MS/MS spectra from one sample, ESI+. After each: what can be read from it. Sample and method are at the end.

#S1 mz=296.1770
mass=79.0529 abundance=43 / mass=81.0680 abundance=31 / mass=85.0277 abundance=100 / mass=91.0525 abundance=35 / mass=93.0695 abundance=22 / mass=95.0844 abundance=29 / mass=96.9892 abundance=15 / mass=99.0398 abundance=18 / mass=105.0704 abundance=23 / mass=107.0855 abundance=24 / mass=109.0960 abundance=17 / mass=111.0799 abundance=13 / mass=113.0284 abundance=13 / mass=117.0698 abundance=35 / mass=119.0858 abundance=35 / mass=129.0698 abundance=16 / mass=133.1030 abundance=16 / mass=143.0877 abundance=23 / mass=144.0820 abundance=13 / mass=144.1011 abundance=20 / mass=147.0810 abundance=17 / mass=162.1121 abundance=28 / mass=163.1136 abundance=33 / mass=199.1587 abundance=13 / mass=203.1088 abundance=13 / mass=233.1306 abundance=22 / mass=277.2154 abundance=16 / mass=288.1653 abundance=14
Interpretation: Fragments with one fitting formula: 129.0698 C10H9+, 119.0858 C9H11+, 117.0698 C9H9+, 107.0855 C8H11+, 105.0704 C8H9+, 93.0695 C7H9+, 85.0277 C4H5O2+. No confident formula. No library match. RT 3.7 min.

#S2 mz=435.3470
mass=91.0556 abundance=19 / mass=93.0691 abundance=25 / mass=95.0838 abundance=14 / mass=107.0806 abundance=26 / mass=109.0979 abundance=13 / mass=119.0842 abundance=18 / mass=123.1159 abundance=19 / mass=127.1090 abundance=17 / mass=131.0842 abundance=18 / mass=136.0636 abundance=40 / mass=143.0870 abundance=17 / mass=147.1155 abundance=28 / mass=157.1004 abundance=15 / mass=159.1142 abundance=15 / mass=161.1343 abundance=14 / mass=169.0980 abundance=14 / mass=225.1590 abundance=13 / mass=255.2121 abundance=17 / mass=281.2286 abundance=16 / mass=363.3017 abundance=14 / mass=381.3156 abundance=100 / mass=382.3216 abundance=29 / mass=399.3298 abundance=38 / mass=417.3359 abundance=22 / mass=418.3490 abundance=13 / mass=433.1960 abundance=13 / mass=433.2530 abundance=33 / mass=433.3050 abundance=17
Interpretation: The ion is C27H47O4+. RT 4.0 min.

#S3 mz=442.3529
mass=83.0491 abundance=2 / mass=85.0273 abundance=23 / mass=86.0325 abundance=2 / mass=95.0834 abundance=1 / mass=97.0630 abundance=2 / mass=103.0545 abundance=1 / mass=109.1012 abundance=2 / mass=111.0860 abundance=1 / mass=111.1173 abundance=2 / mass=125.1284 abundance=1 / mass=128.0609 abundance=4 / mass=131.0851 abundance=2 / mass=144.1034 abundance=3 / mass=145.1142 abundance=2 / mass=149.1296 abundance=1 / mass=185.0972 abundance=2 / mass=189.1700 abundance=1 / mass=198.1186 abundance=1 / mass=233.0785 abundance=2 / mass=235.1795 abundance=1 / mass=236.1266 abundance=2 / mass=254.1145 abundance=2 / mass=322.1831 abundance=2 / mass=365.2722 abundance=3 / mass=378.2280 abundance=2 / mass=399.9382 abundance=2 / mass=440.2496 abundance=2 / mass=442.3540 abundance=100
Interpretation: Ion formula probably C25H48NO5+. RT 4.2 min.

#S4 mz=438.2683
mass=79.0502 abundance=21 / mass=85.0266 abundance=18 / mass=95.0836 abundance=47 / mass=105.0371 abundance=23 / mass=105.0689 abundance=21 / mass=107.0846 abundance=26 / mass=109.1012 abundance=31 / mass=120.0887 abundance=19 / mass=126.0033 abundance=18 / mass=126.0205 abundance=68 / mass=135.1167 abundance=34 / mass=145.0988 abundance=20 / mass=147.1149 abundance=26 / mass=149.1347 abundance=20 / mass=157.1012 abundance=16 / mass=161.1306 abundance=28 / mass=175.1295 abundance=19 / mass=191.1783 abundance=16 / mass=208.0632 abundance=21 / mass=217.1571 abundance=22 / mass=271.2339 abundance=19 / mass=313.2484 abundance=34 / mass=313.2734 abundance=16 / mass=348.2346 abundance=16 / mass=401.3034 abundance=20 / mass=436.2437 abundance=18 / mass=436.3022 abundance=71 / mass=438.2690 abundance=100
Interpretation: Ion formula probably C24H40NO4S+. RT 4.3 min.

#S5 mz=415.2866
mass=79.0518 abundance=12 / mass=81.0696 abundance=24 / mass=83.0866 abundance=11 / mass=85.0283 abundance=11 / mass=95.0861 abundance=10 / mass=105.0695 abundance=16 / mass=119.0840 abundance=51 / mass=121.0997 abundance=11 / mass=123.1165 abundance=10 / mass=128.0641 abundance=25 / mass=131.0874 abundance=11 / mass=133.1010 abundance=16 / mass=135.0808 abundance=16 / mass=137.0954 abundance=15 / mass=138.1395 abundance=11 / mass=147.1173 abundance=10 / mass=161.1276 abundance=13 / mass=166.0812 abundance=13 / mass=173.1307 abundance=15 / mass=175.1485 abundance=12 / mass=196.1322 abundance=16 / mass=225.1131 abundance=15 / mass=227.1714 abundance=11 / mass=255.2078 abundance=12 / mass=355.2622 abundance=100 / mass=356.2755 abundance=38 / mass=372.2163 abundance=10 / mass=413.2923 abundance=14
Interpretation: Fragments with one fitting formula: 147.1173 C11H15+, 135.0808 C9H11O+, 133.1010 C10H13+, 123.1165 C9H15+, 105.0695 C8H9+, 95.0861 C7H11+, 85.0283 C4H5O2+, 81.0696 C6H9+. No confident formula. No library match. RT 4.5 min.

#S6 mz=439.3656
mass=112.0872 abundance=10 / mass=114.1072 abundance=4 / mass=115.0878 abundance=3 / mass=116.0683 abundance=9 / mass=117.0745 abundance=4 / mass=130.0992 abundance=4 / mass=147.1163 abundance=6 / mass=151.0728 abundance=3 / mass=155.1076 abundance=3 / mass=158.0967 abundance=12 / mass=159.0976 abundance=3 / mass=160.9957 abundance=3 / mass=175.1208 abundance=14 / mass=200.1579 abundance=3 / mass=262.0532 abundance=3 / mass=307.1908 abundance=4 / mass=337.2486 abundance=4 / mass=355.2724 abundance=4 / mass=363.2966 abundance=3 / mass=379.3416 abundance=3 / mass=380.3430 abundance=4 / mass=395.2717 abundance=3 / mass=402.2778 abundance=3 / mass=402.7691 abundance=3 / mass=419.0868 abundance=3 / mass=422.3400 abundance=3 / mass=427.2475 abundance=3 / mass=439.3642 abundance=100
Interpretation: Ion formula probably C24H47N4O3+. This scan alone may not settle the call. RT 5.0 min.

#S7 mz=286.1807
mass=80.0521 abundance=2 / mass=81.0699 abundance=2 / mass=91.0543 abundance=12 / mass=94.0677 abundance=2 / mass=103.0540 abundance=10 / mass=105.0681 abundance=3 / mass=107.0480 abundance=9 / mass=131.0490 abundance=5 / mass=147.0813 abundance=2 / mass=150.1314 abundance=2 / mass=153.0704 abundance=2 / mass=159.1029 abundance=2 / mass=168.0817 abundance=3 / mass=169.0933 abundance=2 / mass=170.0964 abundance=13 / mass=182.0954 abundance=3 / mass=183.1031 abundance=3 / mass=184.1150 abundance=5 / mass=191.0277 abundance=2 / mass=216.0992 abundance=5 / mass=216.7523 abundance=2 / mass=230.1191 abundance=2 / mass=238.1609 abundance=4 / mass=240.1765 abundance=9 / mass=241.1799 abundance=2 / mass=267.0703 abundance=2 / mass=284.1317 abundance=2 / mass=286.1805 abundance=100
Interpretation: C18H24NO2+; most likely C18H23NO2 as [M+H]+. No structure assigned. RT 5.2 min.

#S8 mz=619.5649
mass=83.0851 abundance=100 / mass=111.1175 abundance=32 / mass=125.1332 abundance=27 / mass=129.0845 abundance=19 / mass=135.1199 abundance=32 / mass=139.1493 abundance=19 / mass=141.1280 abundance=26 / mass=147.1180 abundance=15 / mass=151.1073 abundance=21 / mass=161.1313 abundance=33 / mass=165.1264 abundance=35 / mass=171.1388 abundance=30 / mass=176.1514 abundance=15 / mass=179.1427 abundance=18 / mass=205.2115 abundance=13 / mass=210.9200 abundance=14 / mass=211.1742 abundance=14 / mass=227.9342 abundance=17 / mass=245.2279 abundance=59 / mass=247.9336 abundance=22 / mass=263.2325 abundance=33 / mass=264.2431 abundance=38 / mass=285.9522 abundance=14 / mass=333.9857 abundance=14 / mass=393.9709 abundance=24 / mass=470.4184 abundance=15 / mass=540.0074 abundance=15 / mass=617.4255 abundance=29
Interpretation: Ion formula probably C40H75O4+. This scan alone may not settle the call. RT 8.6 min.

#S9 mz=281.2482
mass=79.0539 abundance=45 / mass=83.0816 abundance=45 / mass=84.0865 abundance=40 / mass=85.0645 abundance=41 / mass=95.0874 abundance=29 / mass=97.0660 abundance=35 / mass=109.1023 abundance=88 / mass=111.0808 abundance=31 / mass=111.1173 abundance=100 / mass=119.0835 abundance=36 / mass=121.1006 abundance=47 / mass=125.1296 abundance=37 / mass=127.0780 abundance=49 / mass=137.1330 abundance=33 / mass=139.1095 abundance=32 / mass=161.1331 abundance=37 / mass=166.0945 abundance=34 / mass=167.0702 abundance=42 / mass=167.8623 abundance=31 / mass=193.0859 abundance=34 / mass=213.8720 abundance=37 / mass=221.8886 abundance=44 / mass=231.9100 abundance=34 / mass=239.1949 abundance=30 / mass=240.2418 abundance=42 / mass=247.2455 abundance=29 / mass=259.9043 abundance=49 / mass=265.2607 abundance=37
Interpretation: The ion is C18H33O2+. Much of the strong signal is not assigned to this ion. RT 8.8 min.

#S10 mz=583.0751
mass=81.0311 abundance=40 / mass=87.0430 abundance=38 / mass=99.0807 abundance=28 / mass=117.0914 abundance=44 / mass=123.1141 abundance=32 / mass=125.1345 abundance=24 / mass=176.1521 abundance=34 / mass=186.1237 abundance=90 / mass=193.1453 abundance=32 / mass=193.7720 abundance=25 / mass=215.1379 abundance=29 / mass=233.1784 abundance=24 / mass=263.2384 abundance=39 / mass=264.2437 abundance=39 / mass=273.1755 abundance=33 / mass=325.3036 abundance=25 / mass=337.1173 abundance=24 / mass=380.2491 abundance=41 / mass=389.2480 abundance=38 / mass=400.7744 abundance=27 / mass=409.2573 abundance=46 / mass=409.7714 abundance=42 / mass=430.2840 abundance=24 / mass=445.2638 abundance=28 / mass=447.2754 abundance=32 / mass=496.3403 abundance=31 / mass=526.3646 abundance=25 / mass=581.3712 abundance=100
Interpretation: Fragments with one fitting formula: 117.0914 C6H13O2+, 99.0807 C6H11O+. No confident formula. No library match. RT 9.1 min.

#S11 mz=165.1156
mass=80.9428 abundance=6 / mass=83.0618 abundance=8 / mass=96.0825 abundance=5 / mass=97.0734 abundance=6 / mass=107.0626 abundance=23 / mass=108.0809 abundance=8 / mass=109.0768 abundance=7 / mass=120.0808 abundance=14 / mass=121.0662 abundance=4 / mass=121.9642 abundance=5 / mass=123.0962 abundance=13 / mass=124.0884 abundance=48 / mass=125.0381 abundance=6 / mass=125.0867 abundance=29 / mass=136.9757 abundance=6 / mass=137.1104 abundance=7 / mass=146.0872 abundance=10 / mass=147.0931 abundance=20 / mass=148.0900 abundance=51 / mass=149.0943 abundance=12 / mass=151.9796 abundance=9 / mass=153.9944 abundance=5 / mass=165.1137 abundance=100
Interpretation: Fragments with one fitting formula: 120.0808 C8H10N+, 108.0809 C7H10N+. No confident formula. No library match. RT 10.0 min.

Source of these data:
Organism: Homo sapiens
MS platform: maXis
Material: stool
Recent antibiotic use: <6 months
Clinical group: rotavirus vaccine non-responder
Extract: ethanol extraction
Data set: CMI - UVA Fecal Metabolomics 10.11.2018
MassIVE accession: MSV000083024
